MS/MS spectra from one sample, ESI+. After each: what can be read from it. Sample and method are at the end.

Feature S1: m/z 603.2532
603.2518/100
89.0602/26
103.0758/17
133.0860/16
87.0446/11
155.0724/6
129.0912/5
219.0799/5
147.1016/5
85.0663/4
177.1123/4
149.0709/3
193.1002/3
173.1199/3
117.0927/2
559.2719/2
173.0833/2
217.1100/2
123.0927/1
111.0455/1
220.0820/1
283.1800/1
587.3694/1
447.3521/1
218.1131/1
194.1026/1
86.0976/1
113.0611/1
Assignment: By mass alone: 129.0912 C7H13O2+, 103.0758 C5H11O2+, 89.0602 C4H9O2+, 87.0446 C4H7O2+. Possible markers: 89.0602 (polyethylene glycol unit). tR 258 s.

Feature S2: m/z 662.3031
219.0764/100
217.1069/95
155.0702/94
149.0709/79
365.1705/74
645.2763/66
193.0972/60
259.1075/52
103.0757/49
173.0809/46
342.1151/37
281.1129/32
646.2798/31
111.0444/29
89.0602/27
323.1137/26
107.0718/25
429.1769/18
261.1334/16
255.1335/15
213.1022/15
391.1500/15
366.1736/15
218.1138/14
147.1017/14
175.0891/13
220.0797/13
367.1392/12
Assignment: Ion formula probably C31H44N5O11+. tR 258 s.
Assigned peaks: m/z 89.0602 C4H9O2+; m/z 103.0757 C5H11O2+; m/z 111.0444 C6H7O2+; m/z 147.1017 C7H15O3+; m/z 149.0709 C8H9N2O+; m/z 173.0809 C8H13O4+; m/z 193.0972 C10H13N2O2+; m/z 213.1022 C13H13N2O+; m/z 217.1069 C10H17O5+; m/z 218.1138 C8H16N3O4+; m/z 219.0764 C11H11N2O3+; m/z 255.1335 C10H17N5O3+•; m/z 261.1334 C12H21O6+; m/z 342.1151 C10H20N3O10+; m/z 367.1392 C18H23O8+; m/z 645.2763 C31H41N4O11+ (loss of NH3)

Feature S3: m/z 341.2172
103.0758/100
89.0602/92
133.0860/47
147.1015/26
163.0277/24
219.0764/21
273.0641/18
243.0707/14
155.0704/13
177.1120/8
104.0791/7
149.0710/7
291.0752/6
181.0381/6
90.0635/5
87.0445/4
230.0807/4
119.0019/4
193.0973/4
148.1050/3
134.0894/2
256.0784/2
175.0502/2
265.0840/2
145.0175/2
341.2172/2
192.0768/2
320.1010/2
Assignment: [M+H]+ of C15H32O8; a weak lead is COCCOCCOCCOCCOCCOCCOCCO or something close to it. tR 259 s.
Assigned peaks: m/z 87.0445 C4H7O2+; m/z 89.0602 C4H9O2+; m/z 103.0758 C5H11O2+; m/z 147.1015 C7H15O3+; m/z 177.1120 C8H17O4+; m/z 341.2172 C15H33O8+ (precursor)
Candidates for C15H32O8 [M+H]+, with the chance of each: COCCOCCOCCOCCOCCOCCOCCO: 0.27; none of these: 0.73

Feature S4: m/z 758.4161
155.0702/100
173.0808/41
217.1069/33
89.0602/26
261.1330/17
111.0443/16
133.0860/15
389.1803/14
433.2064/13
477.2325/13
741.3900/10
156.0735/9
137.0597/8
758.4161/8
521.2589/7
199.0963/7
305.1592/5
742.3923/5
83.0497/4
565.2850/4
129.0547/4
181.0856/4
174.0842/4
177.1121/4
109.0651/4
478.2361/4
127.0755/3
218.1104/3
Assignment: Ion formula probably C34H64NO17+. tR 260 s.
Assigned peaks: m/z 83.0497 C5H7O+; m/z 89.0602 C4H9O2+; m/z 111.0443 C6H7O2+; m/z 137.0597 C8H9O2+; m/z 173.0808 C8H13O4+; m/z 199.0963 C10H15O4+; m/z 217.1069 C10H17O5+; m/z 261.1330 C12H21O6+; m/z 305.1592 C14H25O7+; m/z 389.1803 C18H29O9+; m/z 433.2064 C20H33O10+; m/z 477.2325 C22H37O11+; m/z 521.2589 C24H41O12+; m/z 565.2850 C26H45O13+; m/z 741.3900 C34H61O17+ (loss of NH3); m/z 758.4161 C34H64NO17+ (precursor)

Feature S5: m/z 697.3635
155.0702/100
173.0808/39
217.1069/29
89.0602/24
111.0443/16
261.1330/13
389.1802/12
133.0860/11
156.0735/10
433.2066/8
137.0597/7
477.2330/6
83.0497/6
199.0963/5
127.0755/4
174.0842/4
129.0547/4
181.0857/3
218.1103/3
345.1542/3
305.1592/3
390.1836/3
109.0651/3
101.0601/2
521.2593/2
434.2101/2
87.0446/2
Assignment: Ion formula probably C32H57O16+. This ion alone may not settle the call. tR 260 s.
Assigned peaks: m/z 83.0497 C5H7O+; m/z 89.0602 C4H9O2+; m/z 111.0443 C6H7O2+; m/z 127.0755 C7H11O2+; m/z 137.0597 C8H9O2+; m/z 173.0808 C8H13O4+; m/z 199.0963 C10H15O4+; m/z 217.1069 C10H17O5+; m/z 261.1330 C12H21O6+; m/z 389.1802 C18H29O9+; m/z 433.2066 C20H33O10+; m/z 477.2330 C22H37O11+

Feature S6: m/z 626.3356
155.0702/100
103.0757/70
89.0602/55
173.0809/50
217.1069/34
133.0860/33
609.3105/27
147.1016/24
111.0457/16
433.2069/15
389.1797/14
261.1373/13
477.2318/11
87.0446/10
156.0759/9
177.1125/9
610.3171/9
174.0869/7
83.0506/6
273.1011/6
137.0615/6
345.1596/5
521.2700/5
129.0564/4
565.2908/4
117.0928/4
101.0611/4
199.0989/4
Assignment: Likely formula C28H48O14 ([M+NH4]+, ion C28H52NO14+). Likely class: Carboxylic acids and derivatives. tR 261 s.
Assigned peaks: m/z 87.0446 C4H7O2+; m/z 89.0602 C4H9O2+; m/z 103.0757 C5H11O2+; m/z 147.1016 C7H15O3+; m/z 173.0809 C8H13O4+; m/z 177.1125 C8H17O4+; m/z 217.1069 C10H17O5+; m/z 261.1373 C15H19NO3+•; m/z 433.2069 C20H33O10+

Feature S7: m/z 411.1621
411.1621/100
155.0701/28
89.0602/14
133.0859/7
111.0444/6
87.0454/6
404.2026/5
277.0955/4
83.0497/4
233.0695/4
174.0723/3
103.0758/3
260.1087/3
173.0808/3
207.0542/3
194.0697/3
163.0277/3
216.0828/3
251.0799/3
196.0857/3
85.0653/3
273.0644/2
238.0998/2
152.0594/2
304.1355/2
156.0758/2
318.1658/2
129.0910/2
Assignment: [M+Na]+ of C18H28O9; a weak lead is 1,4,7,14,17-pentaoxacyclotricosane-8,13,18,23-tetrone, O=C1CCCCC(=O)OCCOC(=O)CCCCC(=O)OCCOCCO1 or something close to it. Likely class: Carboxylic acids and derivatives. This ion alone may not settle the call. tR 262 s.
Assigned peaks: m/z 83.0497 C5H7O+; m/z 85.0653 C5H9O+; m/z 89.0602 C4H9O2+; m/z 103.0758 C5H11O2+; m/z 111.0444 C6H7O2+; m/z 129.0910 C7H13O2+; m/z 173.0808 C8H13O4+; m/z 411.1621 C18H28NaO9+ (precursor)

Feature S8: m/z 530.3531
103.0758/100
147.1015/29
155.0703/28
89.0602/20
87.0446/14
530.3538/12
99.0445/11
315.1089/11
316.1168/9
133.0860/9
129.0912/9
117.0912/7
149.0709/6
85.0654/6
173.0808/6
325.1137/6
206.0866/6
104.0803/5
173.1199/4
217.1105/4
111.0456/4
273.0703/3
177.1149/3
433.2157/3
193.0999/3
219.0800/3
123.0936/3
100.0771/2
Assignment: Ion formula probably C24H52NO11+. tR 262 s.
Assigned peaks: m/z 85.0654 C5H9O+; m/z 87.0446 C4H7O2+; m/z 89.0602 C4H9O2+; m/z 99.0445 C5H7O2+; m/z 103.0758 C5H11O2+; m/z 117.0912 C6H13O2+; m/z 129.0912 C7H13O2+; m/z 147.1015 C7H15O3+; m/z 173.0808 C8H13O4+; m/z 530.3538 C24H52NO11+ (precursor)

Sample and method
Sample origin: Homo sapiens
Instrument: Q Exactive
Study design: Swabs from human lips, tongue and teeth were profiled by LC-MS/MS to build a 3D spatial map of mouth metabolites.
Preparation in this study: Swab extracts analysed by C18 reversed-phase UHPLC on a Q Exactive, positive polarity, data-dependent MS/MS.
Material: mouth swab
Method: C18 RP-UHPLC, Q Exactive, positive mode
Project: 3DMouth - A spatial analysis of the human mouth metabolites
